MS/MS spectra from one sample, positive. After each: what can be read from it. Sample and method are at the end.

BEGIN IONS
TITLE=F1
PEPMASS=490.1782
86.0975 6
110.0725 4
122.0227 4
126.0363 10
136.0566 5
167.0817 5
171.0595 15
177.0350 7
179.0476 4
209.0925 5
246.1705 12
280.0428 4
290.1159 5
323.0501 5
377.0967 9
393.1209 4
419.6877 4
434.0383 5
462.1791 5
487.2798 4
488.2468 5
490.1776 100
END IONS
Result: No formula scored well. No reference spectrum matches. Retention 210 s.

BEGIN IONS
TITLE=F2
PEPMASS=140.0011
79.0219 8
98.9744 100 H3O4S+ (C2H3N lost)
116.9836 11
134.9970 10
135.9918 10
140.0021 14
END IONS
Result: Ion formula probably C2H6NO4S+. (p = 0.74). Retention 211 s.

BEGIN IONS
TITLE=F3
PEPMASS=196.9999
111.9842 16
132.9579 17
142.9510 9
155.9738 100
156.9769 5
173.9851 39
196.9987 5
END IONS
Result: Likely inorganic or metal-containing ion. (p = 0.80). Retention 211 s.

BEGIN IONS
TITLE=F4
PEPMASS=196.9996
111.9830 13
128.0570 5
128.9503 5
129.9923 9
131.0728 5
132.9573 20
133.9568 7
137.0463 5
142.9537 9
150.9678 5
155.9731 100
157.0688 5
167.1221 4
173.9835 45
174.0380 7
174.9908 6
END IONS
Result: Likely inorganic or metal-containing ion. (p = 0.80). Retention 213 s.

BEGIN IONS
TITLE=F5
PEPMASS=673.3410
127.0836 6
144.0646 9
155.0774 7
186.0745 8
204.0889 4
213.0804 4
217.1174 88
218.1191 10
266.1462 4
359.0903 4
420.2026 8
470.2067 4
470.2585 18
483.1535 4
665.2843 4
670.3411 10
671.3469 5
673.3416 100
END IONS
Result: Mass differences fit C8H13NO5 to 470.2585. Small ions: 144.0646 C6H10NO3+. No formula scored well. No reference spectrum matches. Retention 214 s.

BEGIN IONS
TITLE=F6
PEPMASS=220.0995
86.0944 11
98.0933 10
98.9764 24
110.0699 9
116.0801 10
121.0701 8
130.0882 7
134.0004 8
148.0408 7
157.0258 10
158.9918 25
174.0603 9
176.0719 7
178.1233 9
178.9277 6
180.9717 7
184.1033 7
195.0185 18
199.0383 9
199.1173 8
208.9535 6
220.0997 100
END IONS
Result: No formula scored well. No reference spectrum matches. Retention 214 s.

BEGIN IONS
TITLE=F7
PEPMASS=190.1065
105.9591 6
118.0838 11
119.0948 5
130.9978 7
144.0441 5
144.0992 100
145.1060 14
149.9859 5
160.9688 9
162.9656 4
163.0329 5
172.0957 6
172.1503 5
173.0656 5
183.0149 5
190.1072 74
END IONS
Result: Ion formula C8H16NO4+; adduct and structure open. This scan alone may not settle the call. Retention 217 s.

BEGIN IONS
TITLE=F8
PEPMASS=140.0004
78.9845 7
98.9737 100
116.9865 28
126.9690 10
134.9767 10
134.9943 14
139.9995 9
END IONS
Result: Likely inorganic or metal-containing ion. (p = 0.80). Retention 217 s.

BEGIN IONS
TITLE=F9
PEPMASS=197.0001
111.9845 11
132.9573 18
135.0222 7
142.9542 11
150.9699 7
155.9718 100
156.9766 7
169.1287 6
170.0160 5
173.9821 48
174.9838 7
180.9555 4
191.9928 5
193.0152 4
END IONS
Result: Likely inorganic or metal-containing ion. (p = 0.80). Retention 217 s.

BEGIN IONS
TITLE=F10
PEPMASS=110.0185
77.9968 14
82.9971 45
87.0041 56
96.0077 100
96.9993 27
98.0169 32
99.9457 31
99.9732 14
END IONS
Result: Probably not a sample metabolite as such: magnesium adduct ion, MgC2H7O2Na+. This scan alone may not settle the call. (p = 0.80). Retention 218 s.

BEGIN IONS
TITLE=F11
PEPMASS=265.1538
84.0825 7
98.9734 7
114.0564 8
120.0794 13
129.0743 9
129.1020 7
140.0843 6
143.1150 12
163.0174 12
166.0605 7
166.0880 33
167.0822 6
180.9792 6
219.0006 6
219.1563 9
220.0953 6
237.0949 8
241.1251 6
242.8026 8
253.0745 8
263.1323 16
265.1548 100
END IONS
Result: Mass differences fit C2H7N to 220.0953. Small ions: 129.1020 C6H13N2O+, 120.0794 C8H10N+. No formula scored well. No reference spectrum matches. Retention 219 s.

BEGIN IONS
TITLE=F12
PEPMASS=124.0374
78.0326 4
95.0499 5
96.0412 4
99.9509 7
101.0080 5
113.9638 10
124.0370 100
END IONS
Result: Ion formula probably C4H7NNaO2+. This scan alone may not settle the call. Retention 219 s.

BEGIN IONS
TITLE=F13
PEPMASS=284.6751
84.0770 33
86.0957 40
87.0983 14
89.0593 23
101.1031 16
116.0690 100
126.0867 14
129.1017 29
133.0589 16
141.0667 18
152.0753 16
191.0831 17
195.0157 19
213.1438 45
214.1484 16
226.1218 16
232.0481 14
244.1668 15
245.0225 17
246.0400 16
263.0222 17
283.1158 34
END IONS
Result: No formula scored well. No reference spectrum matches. Retention 220 s.

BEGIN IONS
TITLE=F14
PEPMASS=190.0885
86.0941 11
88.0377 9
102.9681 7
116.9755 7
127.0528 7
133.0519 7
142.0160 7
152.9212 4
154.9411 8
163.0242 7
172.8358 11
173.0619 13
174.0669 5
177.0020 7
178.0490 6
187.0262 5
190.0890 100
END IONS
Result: Ion formula probably C8H16NO2S+. This scan alone may not settle the call. Retention 220 s.

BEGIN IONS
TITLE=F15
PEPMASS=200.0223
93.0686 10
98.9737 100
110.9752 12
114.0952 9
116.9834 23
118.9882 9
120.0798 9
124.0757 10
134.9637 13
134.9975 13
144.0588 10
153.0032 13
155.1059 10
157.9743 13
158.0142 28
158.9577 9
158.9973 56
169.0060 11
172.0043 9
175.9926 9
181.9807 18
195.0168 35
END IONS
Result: Probably not a sample metabolite as such: calcium adduct ion, CaC6H10NO4+. This scan alone may not settle the call. (p = 0.94). Retention 221 s.

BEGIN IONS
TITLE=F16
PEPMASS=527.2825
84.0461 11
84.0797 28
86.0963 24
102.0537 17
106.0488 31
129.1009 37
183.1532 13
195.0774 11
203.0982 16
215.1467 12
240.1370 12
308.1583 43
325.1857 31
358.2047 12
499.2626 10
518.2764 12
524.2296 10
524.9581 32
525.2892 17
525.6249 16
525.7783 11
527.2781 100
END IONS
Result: Small ions: 106.0488 C3H8NO3+, 102.0537 C4H8NO2+, 86.0963 C5H12N+, 84.0797 C5H10N+. No formula scored well. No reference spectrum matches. Retention 221 s.

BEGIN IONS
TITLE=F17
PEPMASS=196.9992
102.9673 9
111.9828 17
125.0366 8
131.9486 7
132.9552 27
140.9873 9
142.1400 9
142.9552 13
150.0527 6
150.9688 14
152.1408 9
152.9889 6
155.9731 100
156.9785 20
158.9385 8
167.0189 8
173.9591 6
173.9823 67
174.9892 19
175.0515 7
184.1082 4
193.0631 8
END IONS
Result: Likely inorganic or metal-containing ion. (p = 0.80). Retention 222 s.

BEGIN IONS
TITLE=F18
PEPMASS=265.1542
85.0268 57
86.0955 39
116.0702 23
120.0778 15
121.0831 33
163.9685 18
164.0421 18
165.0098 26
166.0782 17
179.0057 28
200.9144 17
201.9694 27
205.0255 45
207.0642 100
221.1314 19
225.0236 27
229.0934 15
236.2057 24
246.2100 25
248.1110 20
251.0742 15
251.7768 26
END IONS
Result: Ion formula probably C14H21N2O3+. This scan alone may not settle the call. Much of the strong signal is not assigned to this ion. Retention 223 s.

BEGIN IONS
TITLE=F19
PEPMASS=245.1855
85.0278 8 C4H5O2+
86.0952 92 C5H12N+
87.0996 5
132.1005 4 C6H14NO2+
187.0921 4
245.1842 100 precursor
END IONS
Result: Ion C12H25N2O3+, likely [M+H]+ of C12H24N2O3; structure open. Class: Carboxylic acids and derivatives. This scan alone may not settle the call. (p = 0.89). Retention 225 s.

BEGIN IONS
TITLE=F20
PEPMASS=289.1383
86.0959 77 C5H12N+
88.0305 8
104.0533 7
114.9532 8
129.1024 47 C6H13N2O+
130.0510 10
132.1002 100 C6H14NO2+
143.1139 9
157.0950 42
158.0488 19
158.1139 10
171.1150 17
201.1208 28 C9H17N2O3+ (C3H4O3 lost)
202.1284 7
207.1125 10 C11H15N2O2+ (CH6O4 lost)
225.1296 13
243.1284 7
256.1692 7
259.0425 7
271.1341 11
284.7506 9
289.1393 82 precursor
END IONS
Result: Ion C12H21N2O6+, likely [M+H]+ of C12H20N2O6; structure open. Class: Carboxylic acids and derivatives. (p = 0.71). Retention 226 s.

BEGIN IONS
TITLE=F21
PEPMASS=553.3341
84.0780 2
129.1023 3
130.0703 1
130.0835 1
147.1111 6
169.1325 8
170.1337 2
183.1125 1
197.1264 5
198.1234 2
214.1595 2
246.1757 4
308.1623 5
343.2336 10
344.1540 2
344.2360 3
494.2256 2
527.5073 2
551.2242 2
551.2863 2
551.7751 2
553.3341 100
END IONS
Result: Small ions: 147.1111 C6H15N2O2+, 129.1023 C6H13N2O+. No formula scored well. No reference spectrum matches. Retention 226 s.

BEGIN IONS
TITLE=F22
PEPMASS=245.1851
86.0954 80 C5H12N+
132.0984 4
187.0925 4
245.1847 100 precursor
END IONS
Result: Ion C12H25N2O3+, likely [M+H]+ of C12H24N2O3; structure open. Class: Carboxylic acids and derivatives. This scan alone may not settle the call. (p = 0.89). Retention 227 s.

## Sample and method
Organism or sample type: Mus musculus
Mass spectrometer: maXis
Title: CalTech murine model autism study
